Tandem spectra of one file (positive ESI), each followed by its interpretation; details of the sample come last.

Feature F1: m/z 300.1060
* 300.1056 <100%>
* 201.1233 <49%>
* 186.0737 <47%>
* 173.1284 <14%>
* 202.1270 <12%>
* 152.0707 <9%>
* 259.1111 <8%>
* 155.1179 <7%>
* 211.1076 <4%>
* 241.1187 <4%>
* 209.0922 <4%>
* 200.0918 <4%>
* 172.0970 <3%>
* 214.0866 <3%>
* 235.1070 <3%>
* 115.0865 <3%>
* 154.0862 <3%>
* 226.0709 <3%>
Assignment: Low-mass fragments fit 172.0970 C8H14NO3+, 154.0862 C8H12NO2+, 152.0707 C8H10NO2+, 115.0865 C5H11N2O+. Formula: undetermined. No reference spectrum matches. tR 0.7 min.

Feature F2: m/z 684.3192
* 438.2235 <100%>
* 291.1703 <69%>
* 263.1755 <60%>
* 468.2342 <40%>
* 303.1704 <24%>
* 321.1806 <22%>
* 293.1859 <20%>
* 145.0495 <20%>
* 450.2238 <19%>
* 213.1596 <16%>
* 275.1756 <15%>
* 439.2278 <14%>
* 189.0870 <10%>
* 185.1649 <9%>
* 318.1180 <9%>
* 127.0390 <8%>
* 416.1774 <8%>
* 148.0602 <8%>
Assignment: Formula candidates: C28H50N3O16+ (95% of fragment height). The first would be C28H49N3O16 as [M+H]+. Under C28H50N3O16+: fragment formulas: 416.1774 C15H30NO12+, 321.1806 C17H25N2O4+, 318.1180 C13H20NO8+, 303.1704 C17H23N2O3+, 293.1859 C16H25N2O3+, 291.1703 C16H23N2O3+, 275.1756 C16H23N2O2+, 263.1755 C15H23N2O2+, 213.1596 C11H21N2O2+, 189.0870 C7H13N2O4+, 185.1649 C10H21N2O+, 148.0602 C5H10NO4+, 145.0495 C6H9O4+, 127.0390 C6H7O3+. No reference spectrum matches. tR 0.6 min.

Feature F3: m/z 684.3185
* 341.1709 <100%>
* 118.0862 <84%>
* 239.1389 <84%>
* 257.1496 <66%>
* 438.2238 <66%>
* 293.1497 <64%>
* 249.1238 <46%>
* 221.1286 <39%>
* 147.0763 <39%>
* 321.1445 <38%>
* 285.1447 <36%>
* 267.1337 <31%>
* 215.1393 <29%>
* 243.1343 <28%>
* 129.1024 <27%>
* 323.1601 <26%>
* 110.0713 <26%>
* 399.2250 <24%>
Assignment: Formula candidates: C28H50N3O16+ (100% of fragment height). The first would be C28H49N3O16 as [M+H]+. Under C28H50N3O16+: fragments: 341.1709 C16H25N2O6+, 323.1601 C16H23N2O5+, 321.1445 C16H21N2O5+, 293.1497 C15H21N2O4+, 285.1447 C13H21N2O5+, 267.1337 C13H19N2O4+, 257.1496 C12H21N2O4+, 249.1238 C13H17N2O3+, 243.1343 C11H19N2O4+, 239.1389 C12H19N2O3+, 221.1286 C12H17N2O2+, 215.1393 C10H19N2O3+, 147.0763 C5H11N2O3+, 129.1024 C6H13N2O+, 118.0862 C5H12NO2+, 110.0713 C5H8N3+. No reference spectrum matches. tR 2.2 min.

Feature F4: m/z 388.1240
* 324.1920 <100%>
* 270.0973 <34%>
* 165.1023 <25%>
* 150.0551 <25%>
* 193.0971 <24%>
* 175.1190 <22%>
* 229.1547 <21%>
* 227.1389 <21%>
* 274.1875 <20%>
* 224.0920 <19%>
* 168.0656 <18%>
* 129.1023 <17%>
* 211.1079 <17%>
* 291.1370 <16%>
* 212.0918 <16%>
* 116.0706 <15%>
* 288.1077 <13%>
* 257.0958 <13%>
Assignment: Best ion formula, uncertain: C16H22NO10+. tR 1.5 min.

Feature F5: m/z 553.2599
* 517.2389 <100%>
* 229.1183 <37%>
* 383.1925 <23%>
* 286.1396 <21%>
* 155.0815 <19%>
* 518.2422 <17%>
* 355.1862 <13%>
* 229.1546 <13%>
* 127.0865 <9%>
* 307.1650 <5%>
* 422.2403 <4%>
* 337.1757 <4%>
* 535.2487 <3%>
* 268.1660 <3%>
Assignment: Neutral losses: 2 H2O to 517.2389, C12H20O10 to 229.1546. Low-mass fragments fit 155.0815 C7H11N2O2+, 127.0865 C6H11N2O+. Formula: undetermined. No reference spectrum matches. tR 1.8 min.

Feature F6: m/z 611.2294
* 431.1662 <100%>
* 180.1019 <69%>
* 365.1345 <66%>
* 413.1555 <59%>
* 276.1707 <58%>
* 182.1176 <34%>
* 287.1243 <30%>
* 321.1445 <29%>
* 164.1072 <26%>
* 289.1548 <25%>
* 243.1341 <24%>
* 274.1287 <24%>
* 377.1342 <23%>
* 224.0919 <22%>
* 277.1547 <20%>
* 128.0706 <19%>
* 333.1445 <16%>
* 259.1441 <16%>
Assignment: Neutral losses: C6H12O6 to 431.1662, C12H20O10 to 287.1243. Low-mass fragments fit 164.1072 C10H14NO+, 128.0706 C6H10NO2+. Formula: undetermined. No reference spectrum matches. tR 0.6 min.

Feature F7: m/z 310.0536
* 266.0635 <100%> C10H13NNaO6+
* 222.0737 <86%> C9H13NNaO4+
* 292.0451 <77%>
* 310.0538 <53%> C11H13NNaO8+ precursor
* 124.0368 <31%> C4H7NNaO2+
* 121.0260 <24%> C5H6NaO2+
* 204.0631 <22%> C9H11NNaO3+
* 274.0341 <20%>
* 264.0502 <19%>
* 120.0808 <18%> C8H10N+
* 210.0760 <16%>
* 166.0863 <13%>
* 248.0544 <12%>
* 129.1022 <11%>
* 178.0495 <10%> C9H8NO3+
* 116.0706 <10%> C5H10NO2+
* 110.0713 <10%>
* 292.1018 <9%>
Assignment: C11H13NNaO8+; most likely C11H13NO8 as [M+Na]+. No structure assigned. Confidence 0.89. tR 1.5 min.

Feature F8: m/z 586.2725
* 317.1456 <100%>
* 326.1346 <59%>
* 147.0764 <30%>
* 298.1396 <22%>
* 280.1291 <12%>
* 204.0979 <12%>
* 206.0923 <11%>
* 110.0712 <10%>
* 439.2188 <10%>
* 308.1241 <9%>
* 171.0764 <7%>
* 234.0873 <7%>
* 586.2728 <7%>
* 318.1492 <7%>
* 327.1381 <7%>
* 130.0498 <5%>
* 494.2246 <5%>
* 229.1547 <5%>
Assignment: Low-mass fragments fit 171.0764 C7H11N2O3+, 147.0764 C5H11N2O3+, 130.0498 C5H8NO3+, 110.0712 C5H8N3+. Formula candidates: C25H40N5O11+ (100% of fragment height). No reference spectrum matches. tR 1.8 min.

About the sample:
Source: Streptomyces sp. CF386
Instrument: Q Exactive
Preparation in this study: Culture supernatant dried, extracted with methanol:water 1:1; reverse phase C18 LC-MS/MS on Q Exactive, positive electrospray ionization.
This injection: strain: Streptomyces sp. CF386; medium: R2A; extract: methanol-water (1:1); material: culture supernatant; method: C18 reverse phase, positive mode, Q Exactive
Title: Populus trees 153 microbial isolates
